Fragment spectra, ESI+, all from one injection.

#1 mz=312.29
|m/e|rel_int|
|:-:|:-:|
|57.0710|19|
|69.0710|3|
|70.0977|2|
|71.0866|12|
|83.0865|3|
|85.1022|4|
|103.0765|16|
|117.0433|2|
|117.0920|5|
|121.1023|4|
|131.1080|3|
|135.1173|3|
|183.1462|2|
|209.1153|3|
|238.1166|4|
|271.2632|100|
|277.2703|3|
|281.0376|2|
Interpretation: Small ions: 71.0866 C5H11+, 57.0710 C4H9+. No confident formula. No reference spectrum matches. It comes off at 57.1 min.

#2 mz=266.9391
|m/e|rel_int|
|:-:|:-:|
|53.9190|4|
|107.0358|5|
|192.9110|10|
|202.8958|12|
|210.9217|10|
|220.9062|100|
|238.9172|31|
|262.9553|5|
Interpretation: Likely inorganic or metal-containing ion. (p = 0.80). It comes off at 57.1 min.

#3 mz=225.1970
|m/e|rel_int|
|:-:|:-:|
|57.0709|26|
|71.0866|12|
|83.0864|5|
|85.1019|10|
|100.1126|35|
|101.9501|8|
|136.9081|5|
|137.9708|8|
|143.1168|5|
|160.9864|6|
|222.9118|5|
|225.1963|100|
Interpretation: Small ions: 100.1126 C6H14N+, 85.1019 C6H13+, 83.0864 C6H11+, 71.0866 C5H11+, 57.0709 C4H9+. No confident formula. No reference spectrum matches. It comes off at 57.1 min.

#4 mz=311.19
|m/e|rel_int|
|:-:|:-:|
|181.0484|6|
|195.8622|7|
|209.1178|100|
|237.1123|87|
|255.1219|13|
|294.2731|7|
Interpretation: No confident formula. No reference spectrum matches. It comes off at 57.2 min.

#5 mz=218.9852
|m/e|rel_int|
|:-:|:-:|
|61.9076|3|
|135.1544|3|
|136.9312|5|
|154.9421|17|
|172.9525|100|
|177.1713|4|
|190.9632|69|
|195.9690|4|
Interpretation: Likely inorganic or metal-containing ion. (p = 0.80). It comes off at 57.2 min.

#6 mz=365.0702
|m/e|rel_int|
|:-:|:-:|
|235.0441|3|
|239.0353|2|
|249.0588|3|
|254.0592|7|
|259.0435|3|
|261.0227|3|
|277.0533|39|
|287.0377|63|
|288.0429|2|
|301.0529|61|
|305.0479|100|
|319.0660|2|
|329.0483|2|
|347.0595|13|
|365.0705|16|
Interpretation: No confident formula. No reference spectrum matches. It comes off at 57.3 min.

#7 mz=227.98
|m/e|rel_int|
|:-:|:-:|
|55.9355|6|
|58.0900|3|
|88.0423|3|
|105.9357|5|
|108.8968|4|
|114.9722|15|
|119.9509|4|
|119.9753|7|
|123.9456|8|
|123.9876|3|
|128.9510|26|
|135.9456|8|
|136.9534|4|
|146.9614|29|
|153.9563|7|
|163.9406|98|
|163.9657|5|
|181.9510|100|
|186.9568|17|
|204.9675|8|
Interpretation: Likely inorganic or metal-containing ion. (p = 0.80). It comes off at 57.5 min.

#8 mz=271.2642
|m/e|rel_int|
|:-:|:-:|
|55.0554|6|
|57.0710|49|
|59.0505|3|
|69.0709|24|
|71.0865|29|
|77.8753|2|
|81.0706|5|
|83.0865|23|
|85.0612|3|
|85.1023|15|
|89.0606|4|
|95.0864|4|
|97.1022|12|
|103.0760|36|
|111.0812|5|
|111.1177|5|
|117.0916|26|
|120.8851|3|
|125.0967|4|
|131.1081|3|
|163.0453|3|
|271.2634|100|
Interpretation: Small ions: 111.1177 C8H15+, 97.1022 C7H13+, 89.0606 C4H9O2+, 85.1023 C6H13+, 83.0865 C6H11+, 71.0865 C5H11+, 69.0709 C5H9+, 59.0505 C3H7O+, 57.0710 C4H9+, 55.0554 C4H7+. No confident formula. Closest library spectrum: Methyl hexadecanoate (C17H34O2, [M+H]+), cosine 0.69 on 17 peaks; too weak to name it. It comes off at 57.6 min.

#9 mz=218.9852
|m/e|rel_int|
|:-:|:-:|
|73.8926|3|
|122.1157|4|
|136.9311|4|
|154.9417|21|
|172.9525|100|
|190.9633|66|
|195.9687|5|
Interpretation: Likely inorganic or metal-containing ion. (p = 0.80). It comes off at 57.8 min.

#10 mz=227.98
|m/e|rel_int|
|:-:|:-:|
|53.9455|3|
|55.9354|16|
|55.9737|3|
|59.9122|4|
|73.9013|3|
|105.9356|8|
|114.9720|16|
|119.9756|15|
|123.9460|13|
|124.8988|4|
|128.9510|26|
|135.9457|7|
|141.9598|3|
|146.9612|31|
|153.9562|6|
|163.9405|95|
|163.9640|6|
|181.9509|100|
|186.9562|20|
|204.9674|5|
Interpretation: Likely inorganic or metal-containing ion. (p = 0.80). It comes off at 57.9 min.

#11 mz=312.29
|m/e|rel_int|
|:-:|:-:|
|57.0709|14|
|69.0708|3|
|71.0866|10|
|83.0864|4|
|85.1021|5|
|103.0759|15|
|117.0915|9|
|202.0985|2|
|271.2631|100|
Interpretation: Small ions: 71.0866 C5H11+, 57.0709 C4H9+. No confident formula. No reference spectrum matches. It comes off at 58.0 min.

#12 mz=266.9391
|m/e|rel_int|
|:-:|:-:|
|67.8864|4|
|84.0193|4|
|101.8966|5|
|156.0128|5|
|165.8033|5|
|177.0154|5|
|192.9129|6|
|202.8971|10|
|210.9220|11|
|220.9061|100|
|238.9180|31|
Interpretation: Likely inorganic or metal-containing ion. (p = 0.80). It comes off at 58.1 min.

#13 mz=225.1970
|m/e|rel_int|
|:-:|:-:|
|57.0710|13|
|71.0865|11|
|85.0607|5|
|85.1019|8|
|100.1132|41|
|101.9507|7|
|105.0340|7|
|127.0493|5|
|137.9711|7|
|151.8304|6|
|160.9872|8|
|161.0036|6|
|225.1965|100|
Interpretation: Small ions: 100.1132 C6H14N+, 85.1019 C6H13+, 71.0865 C5H11+, 57.0710 C4H9+. No confident formula. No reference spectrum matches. It comes off at 58.1 min.

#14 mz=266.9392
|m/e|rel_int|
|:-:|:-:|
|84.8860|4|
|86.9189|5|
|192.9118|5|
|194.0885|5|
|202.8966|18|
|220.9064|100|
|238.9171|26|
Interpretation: Likely inorganic or metal-containing ion. (p = 0.80). It comes off at 58.6 min.

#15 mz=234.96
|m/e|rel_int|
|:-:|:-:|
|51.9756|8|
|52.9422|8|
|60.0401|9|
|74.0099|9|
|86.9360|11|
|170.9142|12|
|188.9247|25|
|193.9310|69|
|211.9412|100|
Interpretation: Likely inorganic or metal-containing ion. (p = 0.80). It comes off at 58.6 min.

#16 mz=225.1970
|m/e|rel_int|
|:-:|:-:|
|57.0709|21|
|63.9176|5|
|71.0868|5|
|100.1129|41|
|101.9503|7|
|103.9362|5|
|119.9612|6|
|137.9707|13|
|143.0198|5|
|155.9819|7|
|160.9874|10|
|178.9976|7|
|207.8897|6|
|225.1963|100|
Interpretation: Small ions: 100.1129 C6H14N+, 71.0868 C5H11+, 57.0709 C4H9+. No confident formula. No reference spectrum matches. It comes off at 58.7 min.

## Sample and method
Organism or sample type: Streptomyces coelicolor
Mass spectrometer: Diones UltiMate 3000
Preparation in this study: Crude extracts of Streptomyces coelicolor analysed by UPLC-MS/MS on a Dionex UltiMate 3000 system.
Title: Streptomyces data August 2019
Tags: Streptomyces
